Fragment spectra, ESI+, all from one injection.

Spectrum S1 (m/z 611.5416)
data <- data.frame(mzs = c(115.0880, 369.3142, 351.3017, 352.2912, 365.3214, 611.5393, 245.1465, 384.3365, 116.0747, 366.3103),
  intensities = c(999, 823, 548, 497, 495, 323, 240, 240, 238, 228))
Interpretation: Ion formula C36H71N2O5+; adduct and structure open. This scan alone may not settle the call. RT = 778 s

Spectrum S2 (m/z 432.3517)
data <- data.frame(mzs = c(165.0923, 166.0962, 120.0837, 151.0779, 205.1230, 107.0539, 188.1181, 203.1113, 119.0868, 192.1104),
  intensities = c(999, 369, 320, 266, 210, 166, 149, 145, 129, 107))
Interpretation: Tentative composition C27H46NO3+. This scan alone may not settle the call. RT = 784 s.
Fragment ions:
  119.0868 = C9H11+
  165.0923 = C10H13O2+
  205.1230 = C13H17O2+

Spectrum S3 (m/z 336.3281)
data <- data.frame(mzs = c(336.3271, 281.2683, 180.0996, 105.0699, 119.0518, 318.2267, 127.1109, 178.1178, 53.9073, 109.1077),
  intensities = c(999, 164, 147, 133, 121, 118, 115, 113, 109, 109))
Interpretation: Tentative composition C22H42NO+. This scan alone may not settle the call. RT = 796 s

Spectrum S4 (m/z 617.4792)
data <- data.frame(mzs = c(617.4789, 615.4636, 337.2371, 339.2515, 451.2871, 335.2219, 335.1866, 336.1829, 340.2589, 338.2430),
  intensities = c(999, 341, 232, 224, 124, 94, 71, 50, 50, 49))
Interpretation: Tentative composition C36H66NaO6+. This scan alone may not settle the call. RT = 796 s

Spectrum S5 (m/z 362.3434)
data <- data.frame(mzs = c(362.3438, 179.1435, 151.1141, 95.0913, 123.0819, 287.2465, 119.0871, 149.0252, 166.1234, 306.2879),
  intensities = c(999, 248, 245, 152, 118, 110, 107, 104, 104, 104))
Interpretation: Tentative composition C24H44NO+. This scan alone may not settle the call. RT = 798 s

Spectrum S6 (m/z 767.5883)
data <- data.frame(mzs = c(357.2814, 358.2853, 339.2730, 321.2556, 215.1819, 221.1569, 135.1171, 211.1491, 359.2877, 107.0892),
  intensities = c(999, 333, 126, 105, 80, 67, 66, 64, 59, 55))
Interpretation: Tentative composition C48H79O7+. This scan alone may not settle the call. RT = 798 s.
Fragment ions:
  135.1171 = C10H15+
  211.1491 = C16H19+
  215.1819 = C16H23+
  321.2556 = C24H33+
  357.2814 = C24H37O2+

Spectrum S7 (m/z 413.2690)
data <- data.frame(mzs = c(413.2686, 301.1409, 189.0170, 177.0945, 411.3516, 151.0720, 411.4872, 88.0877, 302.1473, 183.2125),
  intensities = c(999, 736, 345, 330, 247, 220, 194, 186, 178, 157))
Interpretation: Ion formula C24H38NaO4+; adduct and structure open. This scan alone may not settle the call. Much of the strong signal is not assigned to this ion. RT = 806 s

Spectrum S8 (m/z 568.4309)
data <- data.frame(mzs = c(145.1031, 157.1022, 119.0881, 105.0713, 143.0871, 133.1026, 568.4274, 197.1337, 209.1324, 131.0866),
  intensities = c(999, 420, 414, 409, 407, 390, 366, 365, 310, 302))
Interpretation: No confident formula. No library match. RT = 806 s

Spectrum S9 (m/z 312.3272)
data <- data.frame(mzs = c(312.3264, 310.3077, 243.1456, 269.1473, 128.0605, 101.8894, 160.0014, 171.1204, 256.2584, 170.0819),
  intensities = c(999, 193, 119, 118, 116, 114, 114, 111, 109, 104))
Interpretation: Tentative composition C20H42NO+. This scan alone may not settle the call. RT = 816 s

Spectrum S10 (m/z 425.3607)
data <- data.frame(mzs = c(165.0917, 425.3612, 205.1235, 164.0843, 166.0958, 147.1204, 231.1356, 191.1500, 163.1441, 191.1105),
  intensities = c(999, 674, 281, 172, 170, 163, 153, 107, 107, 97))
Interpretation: Formula candidates: C26H49O4+ (score 0.38, explains 47%). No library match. RT = 830 s

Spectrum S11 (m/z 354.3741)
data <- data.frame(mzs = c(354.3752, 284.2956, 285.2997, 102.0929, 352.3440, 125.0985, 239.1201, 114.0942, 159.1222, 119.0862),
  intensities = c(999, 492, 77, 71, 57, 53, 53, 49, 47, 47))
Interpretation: Ion C23H48NO+, likely [M+H]+ of C23H47NO; structure open. RT = 830 s.
Fragment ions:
  102.0929 = C5H12NO+
  284.2956 = C18H38NO+
  354.3752 = C23H48NO+ precursor
Chance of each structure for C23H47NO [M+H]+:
  amylamine-C18:0, CCCCCCCCCCCCCCCCCC(=O)NCCCCC: 7%
  N-(3-methylbutyl)octadecanamide, CCCCCCCCCCCCCCCCCC(=O)NCCC(C)C: 5%
  none of these: 88%

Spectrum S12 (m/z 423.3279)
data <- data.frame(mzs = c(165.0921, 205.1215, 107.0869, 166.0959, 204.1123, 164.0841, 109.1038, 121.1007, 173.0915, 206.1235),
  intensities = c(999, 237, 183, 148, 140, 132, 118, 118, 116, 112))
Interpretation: Low-mass fragments fit 107.0869 C8H11+. No confident formula. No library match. RT = 832 s

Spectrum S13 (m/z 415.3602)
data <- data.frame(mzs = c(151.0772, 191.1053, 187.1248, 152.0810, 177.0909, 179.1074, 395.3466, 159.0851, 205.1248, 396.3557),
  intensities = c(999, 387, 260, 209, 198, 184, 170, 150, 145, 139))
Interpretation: Tentative composition C28H47O2+. This scan alone may not settle the call. Much of the strong signal is not assigned to this ion. RT = 840 s

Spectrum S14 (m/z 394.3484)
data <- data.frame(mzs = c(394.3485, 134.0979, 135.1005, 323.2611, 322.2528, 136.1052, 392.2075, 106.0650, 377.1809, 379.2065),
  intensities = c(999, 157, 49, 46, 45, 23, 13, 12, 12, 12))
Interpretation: Tentatively DODPA, CC(C)(C)CC(C)(C)c1ccc(Nc2ccc(C(C)(C)CC(C)(C)C)cc2)cc1 (C28H43N, [M+H]+). RT = 846 s.
Fragment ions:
  106.0650 = C7H8N+
  134.0979 = C9H12N+
  322.2528 = C23H32N+
  394.3485 = C28H44N+ precursor
Chance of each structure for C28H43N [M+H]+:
  DODPA, CC(C)(C)CC(C)(C)c1ccc(Nc2ccc(C(C)(C)CC(C)(C)C)cc2)cc1: 51%
  CCC(C)CC(C)(C)c1ccc(Nc2ccc(C(C)(C)CC(C)(C)C)cc2)cc1: 4%
  none of these: 45%

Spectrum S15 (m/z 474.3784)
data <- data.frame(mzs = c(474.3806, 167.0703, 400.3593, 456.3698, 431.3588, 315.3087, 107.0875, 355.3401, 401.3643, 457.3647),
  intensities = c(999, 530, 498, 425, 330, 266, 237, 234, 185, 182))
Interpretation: Neutral losses: H2O to 456.3698. Low-mass fragments fit 107.0875 C8H11+. No confident formula. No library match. RT = 853 s

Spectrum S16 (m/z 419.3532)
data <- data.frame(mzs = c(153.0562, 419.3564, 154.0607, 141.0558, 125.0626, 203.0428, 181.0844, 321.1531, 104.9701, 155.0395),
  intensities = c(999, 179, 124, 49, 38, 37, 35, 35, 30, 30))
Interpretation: Ion C27H47O3+, likely [M+H]+ of C27H46O3; structure open. RT = 855 s.
Fragment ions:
  141.0558 = C7H9O3+
  153.0562 = C8H9O3+
  419.3564 = C27H47O3+ precursor
Chance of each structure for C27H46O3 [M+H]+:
  CCCCCCCCCCCCCCCCCCCCC1=CC(=O)C=C(OC)C1=O (in silico): 8%
  COc1c(O)cc(O)cc1CCC(C)CCCC(C)CCCC(C)CCC=C(C)C: 4%
  none of these: 88%

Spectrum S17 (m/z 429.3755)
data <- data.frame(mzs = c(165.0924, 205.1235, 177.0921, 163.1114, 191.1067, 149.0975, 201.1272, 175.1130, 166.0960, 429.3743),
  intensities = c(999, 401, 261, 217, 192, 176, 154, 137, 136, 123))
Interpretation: Tentative composition C29H49O2+. RT = 856 s.
Fragment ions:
  149.0975 = C10H13O+
  163.1114 = C11H15O+
  165.0924 = C10H13O2+
  175.1130 = C12H15O+
  177.0921 = C11H13O2+
  191.1067 = C12H15O2+
  201.1272 = C14H17O+
  205.1235 = C13H17O2+
  429.3743 = C29H49O2+ precursor

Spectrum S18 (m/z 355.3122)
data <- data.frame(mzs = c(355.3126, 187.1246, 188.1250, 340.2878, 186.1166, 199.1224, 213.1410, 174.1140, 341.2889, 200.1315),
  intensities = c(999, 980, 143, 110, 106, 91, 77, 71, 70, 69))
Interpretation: Tentative composition C24H39N2+. RT = 859 s.
Fragment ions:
  187.1246 = C12H15N2+
  199.1224 = C13H15N2+
  213.1410 = C14H17N2+
  355.3126 = C24H39N2+ precursor

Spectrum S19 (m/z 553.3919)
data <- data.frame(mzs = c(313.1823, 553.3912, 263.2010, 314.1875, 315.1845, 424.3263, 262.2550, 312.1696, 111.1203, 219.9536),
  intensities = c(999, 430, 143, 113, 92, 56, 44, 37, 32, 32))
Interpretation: Tentative composition C30H58NaO5S+. RT = 861 s.
Chance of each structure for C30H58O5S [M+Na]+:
  Didodecyl 3,3'-sulphinylbispropionate, CCCCCCCCCCCCOC(=O)CC[S+]([O-])CCC(=O)OCCCCCCCCCCCC: 37%
  none of these: 63%

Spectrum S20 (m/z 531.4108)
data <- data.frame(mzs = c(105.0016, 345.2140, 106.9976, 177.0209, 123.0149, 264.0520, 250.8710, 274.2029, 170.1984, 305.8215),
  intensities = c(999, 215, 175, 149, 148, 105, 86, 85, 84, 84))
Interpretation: Tentative composition C30H59O5S+. RT = 861 s.
Fragment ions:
  105.0016 = C3H5O2S+
  106.9976 = C2H3O5+
  177.0209 = C6H9O4S+
Chance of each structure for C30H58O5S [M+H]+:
  Didodecyl 3,3'-sulphinylbispropionate, CCCCCCCCCCCCOC(=O)CC[S+]([O-])CCC(=O)OCCCCCCCCCCCC: 30%
  none of these: 70%

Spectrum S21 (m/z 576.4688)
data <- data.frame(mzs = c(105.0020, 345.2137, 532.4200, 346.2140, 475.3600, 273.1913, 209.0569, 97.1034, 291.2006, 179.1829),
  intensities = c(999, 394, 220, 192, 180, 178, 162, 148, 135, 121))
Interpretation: Ion C32H66NO5S+, likely [M+NH4]+ of C32H62O5S; structure open. Likely class: Carboxylic acids and derivatives. This scan alone may not settle the call. RT = 863 s.
Fragment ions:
  105.0020 = C3H5O2S+
  273.1913 = C15H29O2S+
  291.2006 = C15H31O3S+

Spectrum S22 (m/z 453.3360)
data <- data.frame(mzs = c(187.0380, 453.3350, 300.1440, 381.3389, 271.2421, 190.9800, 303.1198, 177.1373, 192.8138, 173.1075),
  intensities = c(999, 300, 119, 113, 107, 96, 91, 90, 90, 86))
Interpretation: Tentative composition C30H45O3+. RT = 865 s.
Fragment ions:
  187.0380 = C11H7O3+
  271.2421 = C20H31+
  453.3350 = C30H45O3+ precursor

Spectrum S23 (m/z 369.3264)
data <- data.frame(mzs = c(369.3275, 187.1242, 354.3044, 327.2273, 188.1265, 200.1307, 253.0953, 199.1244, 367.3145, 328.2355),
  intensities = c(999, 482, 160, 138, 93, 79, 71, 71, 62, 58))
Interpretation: Tentative composition C25H41N2+. This scan alone may not settle the call. RT = 874 s.
Fragment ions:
  187.1242 = C12H15N2+
  199.1244 = C13H15N2+
  369.3275 = C25H41N2+ precursor

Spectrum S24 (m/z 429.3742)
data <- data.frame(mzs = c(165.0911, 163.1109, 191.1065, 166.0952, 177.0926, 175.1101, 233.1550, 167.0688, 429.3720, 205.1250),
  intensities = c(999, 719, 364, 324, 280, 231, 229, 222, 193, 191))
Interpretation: Ion formula C29H49O2+; adduct and structure open. This scan alone may not settle the call. RT = 881 s

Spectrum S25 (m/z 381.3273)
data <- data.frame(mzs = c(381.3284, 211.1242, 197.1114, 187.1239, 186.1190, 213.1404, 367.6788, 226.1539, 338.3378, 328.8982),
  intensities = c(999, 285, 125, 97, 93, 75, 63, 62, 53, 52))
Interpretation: No confident formula. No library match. RT = 897 s

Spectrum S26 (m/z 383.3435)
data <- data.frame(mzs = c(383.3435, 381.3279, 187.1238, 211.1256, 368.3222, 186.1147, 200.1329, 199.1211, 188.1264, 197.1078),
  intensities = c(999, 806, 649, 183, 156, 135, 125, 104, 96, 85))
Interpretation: Tentative composition C26H43N2+. RT = 899 s

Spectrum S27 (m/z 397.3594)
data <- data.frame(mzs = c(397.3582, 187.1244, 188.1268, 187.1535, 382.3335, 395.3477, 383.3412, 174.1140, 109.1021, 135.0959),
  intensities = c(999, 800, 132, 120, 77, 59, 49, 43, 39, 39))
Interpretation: Formula candidates: C27H45N2+ (score 0.13, explains 43%). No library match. RT = 926 s

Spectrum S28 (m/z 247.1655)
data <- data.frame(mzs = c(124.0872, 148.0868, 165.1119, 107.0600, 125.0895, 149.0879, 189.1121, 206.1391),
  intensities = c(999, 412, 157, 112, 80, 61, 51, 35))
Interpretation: Tentative composition C12H19N6+. RT = 973 s.
Fragment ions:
  107.0600 = C6H7N2+
  124.0872 = C6H10N3+
  148.0868 = C8H10N3+
  165.1119 = C8H13N4+
  189.1121 = C10H13N4+

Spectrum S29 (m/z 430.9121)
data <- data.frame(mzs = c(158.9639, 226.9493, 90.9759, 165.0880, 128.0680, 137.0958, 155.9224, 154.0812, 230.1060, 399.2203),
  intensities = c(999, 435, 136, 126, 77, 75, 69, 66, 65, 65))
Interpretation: Likely inorganic or metal-containing ion. This scan alone may not settle the call. RT = 973 s

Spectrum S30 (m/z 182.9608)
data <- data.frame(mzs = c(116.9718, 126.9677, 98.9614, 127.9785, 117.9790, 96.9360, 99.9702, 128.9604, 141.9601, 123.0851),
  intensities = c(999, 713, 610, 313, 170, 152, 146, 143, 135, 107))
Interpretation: Likely inorganic or metal-containing ion. RT = 976 s

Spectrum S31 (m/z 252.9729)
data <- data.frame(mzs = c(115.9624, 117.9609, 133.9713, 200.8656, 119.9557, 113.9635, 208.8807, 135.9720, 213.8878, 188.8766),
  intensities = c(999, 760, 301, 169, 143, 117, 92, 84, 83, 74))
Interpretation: Likely inorganic or metal-containing ion. RT = 981 s

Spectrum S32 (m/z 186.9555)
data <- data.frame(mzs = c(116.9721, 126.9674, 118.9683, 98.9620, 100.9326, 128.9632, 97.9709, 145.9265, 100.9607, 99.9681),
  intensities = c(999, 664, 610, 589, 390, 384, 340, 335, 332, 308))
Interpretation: Likely inorganic or metal-containing ion. RT = 988 s

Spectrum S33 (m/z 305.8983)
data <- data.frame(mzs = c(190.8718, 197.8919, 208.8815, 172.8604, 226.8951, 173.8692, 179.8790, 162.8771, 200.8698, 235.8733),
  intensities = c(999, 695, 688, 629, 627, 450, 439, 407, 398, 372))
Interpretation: Likely inorganic or metal-containing ion. RT = 991 s

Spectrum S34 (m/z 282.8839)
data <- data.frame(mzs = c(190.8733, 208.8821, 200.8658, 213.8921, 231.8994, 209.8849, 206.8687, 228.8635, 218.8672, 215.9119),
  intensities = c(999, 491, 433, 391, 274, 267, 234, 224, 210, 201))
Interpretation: Likely inorganic or metal-containing ion. This scan alone may not settle the call. RT = 992 s

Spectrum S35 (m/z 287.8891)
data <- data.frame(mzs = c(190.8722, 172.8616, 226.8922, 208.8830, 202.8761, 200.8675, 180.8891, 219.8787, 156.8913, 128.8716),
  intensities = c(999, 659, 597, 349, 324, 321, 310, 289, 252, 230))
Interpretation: Likely inorganic or metal-containing ion. This scan alone may not settle the call. RT = 994 s

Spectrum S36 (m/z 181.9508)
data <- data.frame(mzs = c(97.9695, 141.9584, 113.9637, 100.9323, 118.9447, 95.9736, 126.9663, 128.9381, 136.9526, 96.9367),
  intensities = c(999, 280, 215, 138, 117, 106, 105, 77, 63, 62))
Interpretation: Likely inorganic or metal-containing ion. RT = 996 s

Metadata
Organism or sample type: Homo sapiens
Mass spectrometer: maXis
Study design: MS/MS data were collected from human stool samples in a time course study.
Material: stool
Method: maXis instrument, MS/MS
Dataset: Human Stool Study from Human Stool
